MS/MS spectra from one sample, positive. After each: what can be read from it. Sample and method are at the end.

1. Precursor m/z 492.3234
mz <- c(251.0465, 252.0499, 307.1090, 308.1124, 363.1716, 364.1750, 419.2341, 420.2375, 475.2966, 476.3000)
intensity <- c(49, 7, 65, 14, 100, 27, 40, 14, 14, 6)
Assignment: [M+NH4]+ of C28H43O4P; best candidate, uncertain: bis(2,4-ditert-butylphenyl) hydrogen phosphate, CC(C)(C)c1ccc(OP(=O)(O)Oc2ccc(C(C)(C)C)cc2C(C)(C)C)c(C(C)(C)C)c1. Likely class: Organic phosphoric acids and derivatives. Confidence 0.64. RT = 384 s.
Chance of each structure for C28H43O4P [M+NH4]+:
- bis(2,4-ditert-butylphenyl) hydrogen phosphate, CC(C)(C)c1ccc(OP(=O)(O)Oc2ccc(C(C)(C)C)cc2C(C)(C)C)c(C(C)(C)C)c1 0.64
- bis(2,6-ditert-butylphenyl) hydrogen phosphate, CC(C)(C)c1cccc(C(C)(C)C)c1OP(=O)(O)Oc1c(C(C)(C)C)cccc1C(C)(C)C 0.04
- bis(3,5-ditert-butylphenyl) hydrogen phosphate, CC(C)(C)c1cc(OP(=O)(O)Oc2cc(C(C)(C)C)cc(C(C)(C)C)c2)cc(C(C)(C)C)c1 0.03
- not listed 0.29

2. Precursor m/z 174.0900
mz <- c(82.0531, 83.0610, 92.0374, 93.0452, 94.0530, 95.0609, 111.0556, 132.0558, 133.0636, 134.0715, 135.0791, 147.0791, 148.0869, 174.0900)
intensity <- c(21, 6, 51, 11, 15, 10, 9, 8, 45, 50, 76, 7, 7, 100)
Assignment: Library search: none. No confident formula. Small ions: 134.0715 C7H8N3+, 132.0558 C7H6N3+, 95.0609 C5H7N2+. RT = 395 s

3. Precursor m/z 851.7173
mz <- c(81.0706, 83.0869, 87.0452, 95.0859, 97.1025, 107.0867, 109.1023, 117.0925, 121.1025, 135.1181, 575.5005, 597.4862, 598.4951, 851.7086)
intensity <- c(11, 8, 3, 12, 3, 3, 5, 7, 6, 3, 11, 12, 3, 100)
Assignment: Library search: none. No confident formula. Small ions: 95.0859 C7H11+, 81.0706 C6H9+. RT = 406 s

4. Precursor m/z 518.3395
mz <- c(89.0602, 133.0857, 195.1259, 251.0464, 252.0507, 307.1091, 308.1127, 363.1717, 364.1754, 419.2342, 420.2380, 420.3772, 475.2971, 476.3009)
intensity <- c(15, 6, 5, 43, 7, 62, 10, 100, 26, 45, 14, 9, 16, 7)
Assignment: Best ion formula, uncertain: C30H49NO4P+. Confidence 0.70. RT = 391 s

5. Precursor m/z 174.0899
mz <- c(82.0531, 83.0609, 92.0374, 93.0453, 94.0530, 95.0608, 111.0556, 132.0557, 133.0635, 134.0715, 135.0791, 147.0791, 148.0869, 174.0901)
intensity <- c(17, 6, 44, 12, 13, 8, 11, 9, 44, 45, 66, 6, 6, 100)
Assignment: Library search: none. No confident formula. Small ions: 134.0715 C7H8N3+, 132.0557 C7H6N3+, 95.0608 C5H7N2+. RT = 388 s

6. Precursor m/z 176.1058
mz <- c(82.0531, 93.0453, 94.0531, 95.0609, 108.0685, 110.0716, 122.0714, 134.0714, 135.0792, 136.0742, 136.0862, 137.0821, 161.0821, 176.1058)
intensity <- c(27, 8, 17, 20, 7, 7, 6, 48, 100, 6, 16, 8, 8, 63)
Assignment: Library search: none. No confident formula. Small ions: 161.0821 C8H9N4+, 137.0821 C6H9N4+, 134.0714 C7H8N3+. RT = 401 s

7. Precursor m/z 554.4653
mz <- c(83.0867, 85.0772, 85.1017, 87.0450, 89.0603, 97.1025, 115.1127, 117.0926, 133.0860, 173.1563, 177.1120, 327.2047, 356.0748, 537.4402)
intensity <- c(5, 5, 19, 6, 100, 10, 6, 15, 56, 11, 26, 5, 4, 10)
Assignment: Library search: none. No confident formula. Small ions: 133.0860 C6H13O3+, 89.0603 C4H9O2+, 85.1017 C6H13+. RT = 385 s

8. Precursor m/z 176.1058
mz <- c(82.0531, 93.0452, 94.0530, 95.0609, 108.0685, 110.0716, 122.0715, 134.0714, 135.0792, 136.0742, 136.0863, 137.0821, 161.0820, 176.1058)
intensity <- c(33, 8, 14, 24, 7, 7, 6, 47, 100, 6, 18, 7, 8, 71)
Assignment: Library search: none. No confident formula. Small ions: 137.0821 C6H9N4+, 134.0714 C7H8N3+, 110.0716 C5H8N3+. RT = 394 s

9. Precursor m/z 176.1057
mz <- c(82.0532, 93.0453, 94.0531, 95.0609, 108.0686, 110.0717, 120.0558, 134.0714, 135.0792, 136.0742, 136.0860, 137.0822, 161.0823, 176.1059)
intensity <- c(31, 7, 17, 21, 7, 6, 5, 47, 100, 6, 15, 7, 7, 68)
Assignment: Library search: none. No confident formula. Small ions: 161.0823 C8H9N4+, 137.0822 C6H9N4+, 134.0714 C7H8N3+. RT = 378 s

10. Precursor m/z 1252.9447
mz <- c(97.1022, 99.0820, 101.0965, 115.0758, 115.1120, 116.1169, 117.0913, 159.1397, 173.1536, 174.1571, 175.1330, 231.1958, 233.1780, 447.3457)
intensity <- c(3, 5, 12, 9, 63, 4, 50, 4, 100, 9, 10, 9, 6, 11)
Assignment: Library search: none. No confident formula. Small ions: 173.1536 C10H21O2+, 117.0913 C6H13O2+, 115.1120 C7H15O+. RT = 409 s

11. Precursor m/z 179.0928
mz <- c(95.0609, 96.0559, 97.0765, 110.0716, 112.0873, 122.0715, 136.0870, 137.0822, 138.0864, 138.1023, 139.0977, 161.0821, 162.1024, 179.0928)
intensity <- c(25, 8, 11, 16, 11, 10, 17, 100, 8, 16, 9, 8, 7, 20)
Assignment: Fragment formulas: 137.0822 C6H9N4+, 136.0870 C7H10N3+, 95.0609 C5H7N2+. Likely formula C8H10N4O ([M+H]+, ion C8H11N4O+). Confidence 0.84. RT = 401 s

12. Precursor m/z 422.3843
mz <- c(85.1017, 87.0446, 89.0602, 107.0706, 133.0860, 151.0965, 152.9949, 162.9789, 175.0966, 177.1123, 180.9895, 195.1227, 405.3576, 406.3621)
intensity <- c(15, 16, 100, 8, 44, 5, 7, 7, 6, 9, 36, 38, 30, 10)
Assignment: Tentatively 2-[2-[2-(2-pentadecoxyethoxy)ethoxy]ethoxy]ethanol, CCCCCCCCCCCCCCCOCCOCCOCCOCCO or a related isomer (C23H48O5, [M+NH4]+). Confidence 0.52. RT = 379 s.
Chance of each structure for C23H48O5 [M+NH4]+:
- 2-[2-[2-(2-pentadecoxyethoxy)ethoxy]ethoxy]ethanol, CCCCCCCCCCCCCCCOCCOCCOCCOCCO 0.52
- not listed 0.48

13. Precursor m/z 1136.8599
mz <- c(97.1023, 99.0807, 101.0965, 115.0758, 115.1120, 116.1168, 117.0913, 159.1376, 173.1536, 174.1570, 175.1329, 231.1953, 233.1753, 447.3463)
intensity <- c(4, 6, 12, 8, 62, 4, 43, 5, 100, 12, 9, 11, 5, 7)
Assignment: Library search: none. No confident formula. Small ions: 173.1536 C10H21O2+, 117.0913 C6H13O2+, 115.1120 C7H15O+. RT = 380 s

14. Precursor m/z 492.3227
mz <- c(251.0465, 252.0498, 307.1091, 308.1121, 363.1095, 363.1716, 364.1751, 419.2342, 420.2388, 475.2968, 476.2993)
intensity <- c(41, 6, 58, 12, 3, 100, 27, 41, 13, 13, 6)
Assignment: Fragment formulas: 475.2968 C28H44O4P+, 419.2342 C24H36O4P+, 363.1716 C20H28O4P+, 307.1091 C16H20O4P+, 251.0465 C12H12O4P+. [M+NH4]+ of C28H43O4P; best candidate, uncertain: bis(2,4-ditert-butylphenyl) hydrogen phosphate, CC(C)(C)c1ccc(OP(=O)(O)Oc2ccc(C(C)(C)C)cc2C(C)(C)C)c(C(C)(C)C)c1. Likely class: Organic phosphoric acids and derivatives. Confidence 0.63. RT = 395 s.
Chance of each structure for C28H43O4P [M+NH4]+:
- bis(2,4-ditert-butylphenyl) hydrogen phosphate, CC(C)(C)c1ccc(OP(=O)(O)Oc2ccc(C(C)(C)C)cc2C(C)(C)C)c(C(C)(C)C)c1 0.63
- bis(2,6-ditert-butylphenyl) hydrogen phosphate, CC(C)(C)c1cccc(C(C)(C)C)c1OP(=O)(O)Oc1c(C(C)(C)C)cccc1C(C)(C)C 0.04
- bis(3,5-ditert-butylphenyl) hydrogen phosphate, CC(C)(C)c1cc(OP(=O)(O)Oc2cc(C(C)(C)C)cc(C(C)(C)C)c2)cc(C(C)(C)C)c1 0.03
- not listed 0.30

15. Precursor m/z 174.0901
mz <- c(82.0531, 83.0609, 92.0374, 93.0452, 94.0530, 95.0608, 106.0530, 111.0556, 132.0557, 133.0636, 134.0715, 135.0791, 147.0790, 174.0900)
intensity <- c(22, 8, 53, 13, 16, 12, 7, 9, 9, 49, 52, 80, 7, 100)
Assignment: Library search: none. No confident formula. Small ions: 134.0715 C7H8N3+, 132.0557 C7H6N3+. RT = 413 s

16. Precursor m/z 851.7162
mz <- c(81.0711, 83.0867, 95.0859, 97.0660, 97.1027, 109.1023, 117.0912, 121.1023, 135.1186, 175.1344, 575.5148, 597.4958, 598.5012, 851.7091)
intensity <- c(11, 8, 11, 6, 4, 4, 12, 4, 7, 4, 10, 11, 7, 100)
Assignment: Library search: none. No confident formula. Small ions: 117.0912 C6H13O2+, 95.0859 C7H11+. RT = 400 s

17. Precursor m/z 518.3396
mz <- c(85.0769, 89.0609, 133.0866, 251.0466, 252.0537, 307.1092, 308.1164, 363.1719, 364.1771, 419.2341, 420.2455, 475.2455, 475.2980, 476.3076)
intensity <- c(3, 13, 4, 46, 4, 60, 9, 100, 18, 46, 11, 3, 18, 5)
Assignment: Fragment formulas: 475.2980 C28H44O4P+, 419.2341 C24H36O4P+, 363.1719 C20H28O4P+, 307.1092 C16H20O4P+, 251.0466 C12H12O4P+. Best ion formula, uncertain: C30H49NO4P+. Confidence 0.70. RT = 397 s.
Chance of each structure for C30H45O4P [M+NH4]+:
- C=COP(=O)(Oc1ccc(C(C)(C)C)cc1C(C)(C)C)Oc1ccc(C(C)(C)C)cc1C(C)(C)C (in silico) 0.18
- not listed 0.82

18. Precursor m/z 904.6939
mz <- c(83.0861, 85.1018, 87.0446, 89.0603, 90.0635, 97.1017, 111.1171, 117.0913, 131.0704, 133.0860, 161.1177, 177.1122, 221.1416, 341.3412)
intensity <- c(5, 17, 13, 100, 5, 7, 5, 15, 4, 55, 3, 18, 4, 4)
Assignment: Likely formula C46H94O15 ([M+NH4]+, ion C46H98NO15+). Likely class: Organooxygen compounds. Confidence 0.88. RT = 376 s.
Chance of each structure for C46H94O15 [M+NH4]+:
- CCCCCCCCCCCCCCCCCCOCCOCCOCCOCCOCCOCCOCCOCCOCCOCCOCCOCCOCCOCCO 0.48
- not listed 0.52

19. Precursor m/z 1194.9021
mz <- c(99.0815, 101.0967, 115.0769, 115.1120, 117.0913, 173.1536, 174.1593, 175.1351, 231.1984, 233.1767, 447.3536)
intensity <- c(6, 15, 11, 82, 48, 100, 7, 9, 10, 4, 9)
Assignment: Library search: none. No confident formula. Small ions: 173.1536 C10H21O2+, 117.0913 C6H13O2+, 115.1120 C7H15O+. RT = 399 s

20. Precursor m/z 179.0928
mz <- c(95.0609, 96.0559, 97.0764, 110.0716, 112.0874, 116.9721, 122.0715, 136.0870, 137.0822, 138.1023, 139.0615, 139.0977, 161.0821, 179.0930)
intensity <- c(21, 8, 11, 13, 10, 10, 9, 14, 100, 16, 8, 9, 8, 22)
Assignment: Peaks explained: 137.0822 C6H9N4+, 136.0870 C7H10N3+, 110.0716 C5H8N3+, 95.0609 C5H7N2+. Likely formula C8H10N4O ([M+H]+, ion C8H11N4O+). Confidence 0.83. RT = 415 s

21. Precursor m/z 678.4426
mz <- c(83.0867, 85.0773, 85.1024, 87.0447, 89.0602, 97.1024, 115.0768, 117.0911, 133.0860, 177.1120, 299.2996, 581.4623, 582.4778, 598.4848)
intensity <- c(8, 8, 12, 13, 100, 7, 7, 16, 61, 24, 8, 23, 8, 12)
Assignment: Likely formula C31H64O12S ([M+NH4]+, ion C31H68NO12S+). Confidence 0.77. RT = 384 s.
Chance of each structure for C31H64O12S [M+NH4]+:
- CCCCCCCCCCCCCCCOCCOCCOCCOCCOCCOCCOCCOCCOS(=O)(=O)O (in silico) 0.17
- not listed 0.83

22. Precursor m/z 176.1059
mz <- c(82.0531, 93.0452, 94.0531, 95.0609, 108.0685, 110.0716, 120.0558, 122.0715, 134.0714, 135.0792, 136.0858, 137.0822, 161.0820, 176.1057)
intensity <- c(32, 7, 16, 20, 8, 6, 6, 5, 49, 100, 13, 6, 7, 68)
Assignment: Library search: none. No confident formula. Small ions: 137.0822 C6H9N4+, 134.0714 C7H8N3+, 120.0558 C6H6N3+. RT = 410 s

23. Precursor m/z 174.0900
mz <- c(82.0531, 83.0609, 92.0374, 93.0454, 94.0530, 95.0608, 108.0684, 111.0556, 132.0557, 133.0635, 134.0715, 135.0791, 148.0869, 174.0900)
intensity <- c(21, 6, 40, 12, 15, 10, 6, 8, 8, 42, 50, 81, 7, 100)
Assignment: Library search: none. No confident formula. Small ions: 134.0715 C7H8N3+, 132.0557 C7H6N3+, 95.0608 C5H7N2+. RT = 419 s

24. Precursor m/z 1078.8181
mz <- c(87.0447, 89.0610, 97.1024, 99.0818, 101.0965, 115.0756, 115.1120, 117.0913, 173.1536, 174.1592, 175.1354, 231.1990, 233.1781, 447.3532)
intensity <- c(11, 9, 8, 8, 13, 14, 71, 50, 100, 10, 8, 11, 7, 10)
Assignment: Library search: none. No confident formula. Small ions: 173.1536 C10H21O2+, 117.0913 C6H13O2+, 115.1120 C7H15O+. RT = 381 s

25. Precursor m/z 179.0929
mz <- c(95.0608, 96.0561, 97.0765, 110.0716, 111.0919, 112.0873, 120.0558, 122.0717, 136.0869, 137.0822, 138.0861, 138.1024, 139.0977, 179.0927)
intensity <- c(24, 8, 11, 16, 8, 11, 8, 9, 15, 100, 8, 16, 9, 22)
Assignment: Likely formula C8H10N4O ([M+H]+, ion C8H11N4O+). Confidence 0.84. RT = 389 s

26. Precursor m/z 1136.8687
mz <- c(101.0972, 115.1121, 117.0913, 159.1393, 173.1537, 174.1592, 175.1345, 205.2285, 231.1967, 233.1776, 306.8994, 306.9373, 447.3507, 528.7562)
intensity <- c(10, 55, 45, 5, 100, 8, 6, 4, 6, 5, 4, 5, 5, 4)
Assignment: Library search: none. No confident formula. Small ions: 173.1537 C10H21O2+, 117.0913 C6H13O2+, 115.1121 C7H15O+. RT = 392 s

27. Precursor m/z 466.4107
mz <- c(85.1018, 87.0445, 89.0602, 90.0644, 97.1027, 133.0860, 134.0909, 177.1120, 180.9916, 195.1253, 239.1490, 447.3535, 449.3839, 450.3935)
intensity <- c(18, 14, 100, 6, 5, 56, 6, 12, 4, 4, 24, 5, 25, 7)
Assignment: Tentatively CCCCCCCCCCCCCCCOCCOCCOCCOCCOCCO or a related isomer (C25H52O6, [M+NH4]+). Likely class: Organooxygen compounds. Confidence 0.54. RT = 381 s.
Chance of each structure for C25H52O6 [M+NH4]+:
- CCCCCCCCCCCCCCCOCCOCCOCCOCCOCCO 0.54
- not listed 0.46

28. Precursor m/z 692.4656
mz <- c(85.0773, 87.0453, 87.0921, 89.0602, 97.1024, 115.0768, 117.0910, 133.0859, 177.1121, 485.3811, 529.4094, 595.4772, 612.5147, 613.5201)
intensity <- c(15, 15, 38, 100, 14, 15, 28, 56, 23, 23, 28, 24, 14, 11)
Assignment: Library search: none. No confident formula. Small ions: 133.0859 C6H13O3+, 89.0602 C4H9O2+, 87.0921 C4H11N2+. RT = 398 s

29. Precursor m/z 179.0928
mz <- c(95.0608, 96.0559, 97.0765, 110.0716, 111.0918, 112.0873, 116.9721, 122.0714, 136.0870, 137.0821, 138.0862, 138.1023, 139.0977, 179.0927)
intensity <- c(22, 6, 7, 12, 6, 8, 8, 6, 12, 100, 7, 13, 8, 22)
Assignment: Likely formula C8H10N4O ([M+H]+, ion C8H11N4O+). Confidence 0.84. RT = 382 s

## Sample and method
Species: Homo sapiens
Mass spectrometer: Q Exactive
Preparation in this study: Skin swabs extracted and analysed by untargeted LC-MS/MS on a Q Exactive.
Sample metadata: material: skin swab
Study: MS Person Group 2
Tags: Human skin, metabolomics, meta-metabolimcs
